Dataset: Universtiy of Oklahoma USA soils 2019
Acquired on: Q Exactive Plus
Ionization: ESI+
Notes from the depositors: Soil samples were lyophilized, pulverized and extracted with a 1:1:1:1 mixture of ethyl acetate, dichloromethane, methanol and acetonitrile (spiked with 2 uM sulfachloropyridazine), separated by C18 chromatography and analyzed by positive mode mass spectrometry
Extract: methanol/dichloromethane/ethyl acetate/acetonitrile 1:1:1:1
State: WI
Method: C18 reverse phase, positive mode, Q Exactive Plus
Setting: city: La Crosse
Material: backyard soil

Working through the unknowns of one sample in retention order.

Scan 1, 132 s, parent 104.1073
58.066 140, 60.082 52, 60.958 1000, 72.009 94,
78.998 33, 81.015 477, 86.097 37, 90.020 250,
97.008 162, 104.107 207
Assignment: Ion formula probably C5H14NO+. This spectrum alone may not be enough to confirm it. Some main peaks are unassigned, so the spectrum may be mixed.

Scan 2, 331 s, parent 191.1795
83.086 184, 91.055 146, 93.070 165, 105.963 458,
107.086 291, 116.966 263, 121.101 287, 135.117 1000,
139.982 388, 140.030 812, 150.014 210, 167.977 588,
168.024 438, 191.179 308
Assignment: Ion formula probably C14H23+. Some main peaks are unassigned, so the spectrum may be mixed.

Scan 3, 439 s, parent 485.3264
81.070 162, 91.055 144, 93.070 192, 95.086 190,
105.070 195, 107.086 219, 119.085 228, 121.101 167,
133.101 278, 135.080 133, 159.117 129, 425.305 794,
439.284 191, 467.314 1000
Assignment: Ion formula C30H45O5+; adduct and structure open.
Fragment ions: 81.070 = C6H9+; 91.055 = C7H7+; 93.070 = C7H9+; 95.086 = C7H11+; 105.070 = C8H9+; 107.086 = C8H11+; 119.085 = C9H11+; 121.101 = C9H13+; 133.101 = C10H13+; 135.080 = C9H11O+; 159.117 = C12H15+; 425.305 = C28H41O3+; 439.284 = C28H39O4+

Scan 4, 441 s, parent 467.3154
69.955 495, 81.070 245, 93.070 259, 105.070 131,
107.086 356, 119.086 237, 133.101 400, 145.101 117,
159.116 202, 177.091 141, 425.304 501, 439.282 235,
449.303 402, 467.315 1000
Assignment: Ion formula probably C30H43O4+.
Fragment ions: 81.070 = C6H9+; 93.070 = C7H9+; 105.070 = C8H9+; 107.086 = C8H11+; 119.086 = C9H11+; 133.101 = C10H13+; 145.101 = C11H13+; 159.116 = C12H15+; 177.091 = C11H13O2+; 425.304 = C28H41O3+; 449.303 = C30H41O3+; 467.315 = C30H43O4+ precursor

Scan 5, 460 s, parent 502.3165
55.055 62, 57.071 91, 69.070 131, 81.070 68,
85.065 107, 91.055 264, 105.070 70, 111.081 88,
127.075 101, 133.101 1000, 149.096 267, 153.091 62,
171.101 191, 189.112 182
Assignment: [M+NH4]+ of C29H40O6, probably CCCc1ccc(C2OC(C(O)CO)C3OC(c4ccc(CCC)cc4)OC(CCC)C3O2)cc1.
Candidates for C29H40O6 [M+NH4]+, with the chance of each: 0.80 CCCc1ccc(C2OC(C(O)CO)C3OC(c4ccc(CCC)cc4)OC(CCC)C3O2)cc1; 0.20 other
Fragment ions: 55.055 = C4H7+; 57.071 = C4H9+; 69.070 = C5H9+; 81.070 = C6H9+; 85.065 = C5H9O+; 91.055 = C7H7+ benzyl/tropylium; 105.070 = C8H9+; 111.081 = C7H11O+; 127.075 = C7H11O2+; 133.101 = C10H13+; 149.096 = C10H13O+; 153.091 = C9H13O2+; 171.101 = C9H15O3+; 189.112 = C9H17O4+

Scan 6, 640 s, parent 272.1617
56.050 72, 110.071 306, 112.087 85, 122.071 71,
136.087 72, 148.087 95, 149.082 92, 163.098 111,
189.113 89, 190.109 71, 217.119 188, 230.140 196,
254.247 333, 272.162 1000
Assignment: Low-mass fragments fit 136.087 C7H10N3+, 122.071 C6H8N3+, 110.071 C5H8N3+, 56.050 C3H6N+. Possible markers: 110.071 (histidine immonium).

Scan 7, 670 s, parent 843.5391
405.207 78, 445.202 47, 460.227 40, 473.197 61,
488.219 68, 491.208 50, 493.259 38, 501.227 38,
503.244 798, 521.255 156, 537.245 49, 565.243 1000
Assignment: C53H71N4O5+; most likely C53H70N4O5 as [M+H]+. No structure assigned.
Candidates for C53H70N4O5 [M+H]+, with the chance of each: 0.39 Aristophyll-C, C=Cc1c(C)c2cc3nc(c4c5[nH]c(cc6nc(cc1[nH]2)C(C)=C6CC)c(C)c5C(=O)OC4=O)C(CCC(=O)OCC=C(C)CCCC(C)CCCC(C)CCCC(C)C)C3C; 0.05 C=CC1=C(C)c2cc3[nH]c(c4c5[nH]c(cc6nc(cc1n2)C(C)=C6CC)c(C)c5C(=O)OC4=O)C(CCC(=O)OCC(C)=CCCC(C)CCCC(C)CCCC(C)CC)C3C; 0.56 other
Fragment ions: 460.227 = C32H30NO2+; 473.197 = C30H25N4O2+; 488.219 = C28H30N3O5+; 491.208 = C30H27N4O3+; 503.244 = C32H31N4O2+; 521.255 = C32H33N4O3+; 565.243 = C33H33N4O5+

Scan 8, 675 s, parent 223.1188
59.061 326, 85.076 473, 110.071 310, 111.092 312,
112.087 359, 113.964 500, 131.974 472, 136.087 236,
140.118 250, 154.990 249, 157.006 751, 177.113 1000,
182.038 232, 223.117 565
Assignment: Neutral losses: CH2O2 to 177.113. Low-mass fragments fit 140.118 C7H14N3+, 136.087 C7H10N3+, 111.092 C6H11N2+, 110.071 C5H8N3+, 85.076 C4H9N2+, 59.061 C2H7N2+. Possible markers: 110.071 (histidine immonium).

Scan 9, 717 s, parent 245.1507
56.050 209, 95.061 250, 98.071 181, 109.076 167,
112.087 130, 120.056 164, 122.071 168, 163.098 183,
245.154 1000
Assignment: Ion formula probably C12H17N6+.
Fragment ions: 56.050 = C3H6N+; 95.061 = C5H7N2+; 98.071 = C4H8N3+; 109.076 = C6H9N2+; 112.087 = C5H10N3+; 120.056 = C6H6N3+; 122.071 = C6H8N3+; 163.098 = C8H11N4+
